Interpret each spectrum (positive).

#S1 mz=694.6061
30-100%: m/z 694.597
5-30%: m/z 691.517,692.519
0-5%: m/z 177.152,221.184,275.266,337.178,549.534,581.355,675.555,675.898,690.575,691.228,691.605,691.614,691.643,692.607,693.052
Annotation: Likely inorganic or metal-containing ion. Eluted at 7.0 min.

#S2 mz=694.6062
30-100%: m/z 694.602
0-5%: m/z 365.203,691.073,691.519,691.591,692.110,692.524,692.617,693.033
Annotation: Likely inorganic or metal-containing ion. Eluted at 7.0 min.

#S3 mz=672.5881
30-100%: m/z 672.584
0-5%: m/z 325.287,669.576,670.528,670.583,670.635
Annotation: Likely inorganic or metal-containing ion. Eluted at 7.0 min.

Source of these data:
Source given for the study: LapTop
Mass spectrometer: maXis
Study design: 47 runs from 96-well plate positions, measured on a maXis instrument.
Dataset: LapTop v2
MassIVE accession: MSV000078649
